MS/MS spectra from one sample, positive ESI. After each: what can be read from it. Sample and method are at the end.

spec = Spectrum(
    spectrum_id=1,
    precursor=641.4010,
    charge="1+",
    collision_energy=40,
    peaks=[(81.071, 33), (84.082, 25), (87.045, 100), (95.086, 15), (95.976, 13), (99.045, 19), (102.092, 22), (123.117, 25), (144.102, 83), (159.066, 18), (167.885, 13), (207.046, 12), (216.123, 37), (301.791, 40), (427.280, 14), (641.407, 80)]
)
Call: Low-mass fragments fit 123.117 C9H15+, 102.092 C5H12NO+, 99.045 C5H7O2+, 95.086 C7H11+, 87.045 C4H7O2+, 84.082 C5H10N+, 81.071 C6H9+. Retention 0.6 min.

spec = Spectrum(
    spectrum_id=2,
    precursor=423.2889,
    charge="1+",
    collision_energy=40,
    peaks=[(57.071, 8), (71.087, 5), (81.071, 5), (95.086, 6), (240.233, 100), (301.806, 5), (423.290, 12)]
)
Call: Best ion formula, uncertain: C20H43N2O5S+. This spectrum alone may not be enough to confirm it. Retention 0.6 min.

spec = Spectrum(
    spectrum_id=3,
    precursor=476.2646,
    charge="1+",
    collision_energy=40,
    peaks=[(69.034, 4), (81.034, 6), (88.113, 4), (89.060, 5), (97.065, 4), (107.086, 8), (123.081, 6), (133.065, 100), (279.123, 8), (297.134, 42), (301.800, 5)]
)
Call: Best ion formula, uncertain: C26H38NO7+. Confidence 0.52. Retention 0.7 min.
Peaks: m/z 69.034 C4H5O+; m/z 81.034 C5H5O+; m/z 97.065 C6H9O+; m/z 107.086 C8H11+; m/z 123.081 C8H11O+; m/z 133.065 C9H9O+

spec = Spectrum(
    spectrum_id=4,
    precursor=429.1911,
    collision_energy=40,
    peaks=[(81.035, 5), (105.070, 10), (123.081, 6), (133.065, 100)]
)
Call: Best ion formula, uncertain: C24H29O7+. Confidence 0.88. Retention 0.7 min.
Peaks: m/z 81.035 C5H5O+; m/z 105.070 C8H9+; m/z 123.081 C8H11O+; m/z 133.065 C9H9O+

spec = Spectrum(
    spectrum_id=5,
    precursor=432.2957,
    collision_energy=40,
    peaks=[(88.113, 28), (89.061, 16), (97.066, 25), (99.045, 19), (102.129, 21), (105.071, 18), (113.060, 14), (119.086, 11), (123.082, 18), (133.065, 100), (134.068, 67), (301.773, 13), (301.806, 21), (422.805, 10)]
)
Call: Low-mass fragments fit 133.065 C9H9O+, 123.082 C8H11O+, 119.086 C9H11+, 113.060 C6H9O2+, 105.071 C8H9+, 102.129 C6H16N+, 99.045 C5H7O2+, 89.061 C4H9O2+, 88.113 C5H14N+. The spectrum may be mixed. Retention 0.7 min.

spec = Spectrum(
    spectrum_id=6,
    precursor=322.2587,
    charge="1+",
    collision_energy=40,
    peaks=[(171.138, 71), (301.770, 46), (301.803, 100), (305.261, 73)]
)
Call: Best ion formula, uncertain: C16H36NO5+. Retention 0.7 min.

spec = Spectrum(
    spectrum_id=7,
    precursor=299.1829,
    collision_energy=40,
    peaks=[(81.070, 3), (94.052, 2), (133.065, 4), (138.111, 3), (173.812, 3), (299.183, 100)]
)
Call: The ion is C14H28NaO5+. This ion alone may not settle the call. Retention 0.7 min.

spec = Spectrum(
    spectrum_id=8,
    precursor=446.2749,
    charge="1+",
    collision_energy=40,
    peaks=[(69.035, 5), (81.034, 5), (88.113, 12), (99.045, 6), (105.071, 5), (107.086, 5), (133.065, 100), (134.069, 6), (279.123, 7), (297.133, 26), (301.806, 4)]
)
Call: Best ion formula, uncertain: C22H40NO8+. A better scan would help confirm this. Confidence 0.84. The spectrum may be mixed. Retention 0.7 min.
Peaks: m/z 69.035 C4H5O+; m/z 81.034 C5H5O+; m/z 99.045 C5H7O2+; m/z 105.071 C8H9+; m/z 107.086 C8H11+; m/z 133.065 C9H9O+

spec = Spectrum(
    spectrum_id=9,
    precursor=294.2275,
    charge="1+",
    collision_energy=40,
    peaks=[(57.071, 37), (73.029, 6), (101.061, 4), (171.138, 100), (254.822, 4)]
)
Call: Likely formula C14H28O5 ([M+NH4]+, ion C14H32NO5+). Much of the strong signal is not assigned to this ion. Retention 0.7 min.

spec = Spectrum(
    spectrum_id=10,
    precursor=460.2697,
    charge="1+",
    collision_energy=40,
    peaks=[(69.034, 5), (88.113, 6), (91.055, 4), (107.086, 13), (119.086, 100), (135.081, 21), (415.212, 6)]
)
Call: Best ion formula, uncertain: C26H38NO6+. A better scan would help confirm this. Confidence 0.70. The spectrum may be mixed. Retention 0.7 min.
Peaks: m/z 69.034 C4H5O+; m/z 91.055 C7H7+; m/z 107.086 C8H11+; m/z 119.086 C9H11+; m/z 135.081 C9H11O+

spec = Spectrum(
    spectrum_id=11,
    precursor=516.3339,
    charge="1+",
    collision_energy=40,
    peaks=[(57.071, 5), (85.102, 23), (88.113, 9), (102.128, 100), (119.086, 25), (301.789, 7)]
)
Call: Candidate ion formulas, none certain: C30H46NO6+, score 0.21. Low-mass fragments fit 119.086 C9H11+, 102.128 C6H16N+, 88.113 C5H14N+, 85.102 C6H13+. Retention 0.7 min.

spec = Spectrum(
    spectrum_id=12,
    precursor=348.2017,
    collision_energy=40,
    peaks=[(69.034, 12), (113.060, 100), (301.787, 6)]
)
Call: Tentatively Tetraethylene glycol dimethacrylate, C=C(C)C(=O)OCCOCCOCCOCCOC(=O)C(=C)C or a related isomer (C16H26O7, [M+NH4]+). Confidence 0.52. Retention 0.7 min.
Ranked candidates for C16H26O7 [M+NH4]+: Tetraethylene glycol dimethacrylate, C=C(C)C(=O)OCCOCCOCCOCCOC(=O)C(=C)C: 33%; something else: 67%
Peaks: m/z 69.034 C4H5O+; m/z 113.060 C6H9O2+

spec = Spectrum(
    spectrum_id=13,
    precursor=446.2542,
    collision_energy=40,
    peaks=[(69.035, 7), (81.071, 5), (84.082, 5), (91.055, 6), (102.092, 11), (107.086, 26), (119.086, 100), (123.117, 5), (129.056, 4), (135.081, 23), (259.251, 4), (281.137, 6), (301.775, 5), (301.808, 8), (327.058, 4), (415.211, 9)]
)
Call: Likely formula C25H32O6 ([M+NH4]+, ion C25H36NO6+). Confidence 0.87. The spectrum may be mixed. Retention 0.7 min.
Ranked candidates for C25H32O6 [M+NH4]+: Cc1ccc(C2OC(C(O)CO)C3OC(c4ccc(C)c(C)c4)OC(C)C3O2)cc1C: 13%; Cc1ccc(C2OC3COC(c4ccc(C(C)C)cc4)OC3C(C(O)CO)O2)cc1C: 9%; Cc1ccc(C2OCC3OC(c4ccc(C(C)C)cc4)OC(C(O)CO)C3O2)cc1C: 5%; something else: 73%
Peaks: m/z 69.035 C4H5O+; m/z 81.071 C6H9+; m/z 91.055 C7H7+; m/z 107.086 C8H11+; m/z 119.086 C9H11+; m/z 123.117 C9H15+; m/z 129.056 C6H9O3+; m/z 135.081 C9H11O+

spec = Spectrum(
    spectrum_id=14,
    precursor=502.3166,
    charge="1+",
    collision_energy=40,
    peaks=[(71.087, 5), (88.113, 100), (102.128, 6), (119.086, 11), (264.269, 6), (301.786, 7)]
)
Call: Candidate ion formulas, none certain: C29H44NO6+, score 0.40. Low-mass fragments fit 119.086 C9H11+, 102.128 C6H16N+, 88.113 C5H14N+. Retention 0.7 min.

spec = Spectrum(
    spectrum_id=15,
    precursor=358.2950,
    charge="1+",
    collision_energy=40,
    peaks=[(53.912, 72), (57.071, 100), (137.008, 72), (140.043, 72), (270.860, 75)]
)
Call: The ion is C20H40NO4+. Retention 0.7 min.

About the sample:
Organism or sample type: Homo sapiens; Rickettsia parkeri
Acquired on: Thermo Q Exactive HF hybrid Orbitrap
Study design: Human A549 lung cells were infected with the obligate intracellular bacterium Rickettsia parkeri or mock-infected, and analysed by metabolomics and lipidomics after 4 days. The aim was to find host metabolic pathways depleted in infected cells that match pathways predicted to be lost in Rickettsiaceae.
Material: A549 cells
Treatment: Rickettsia parkeri infection
Time: 4 days
Strain: A549
Project: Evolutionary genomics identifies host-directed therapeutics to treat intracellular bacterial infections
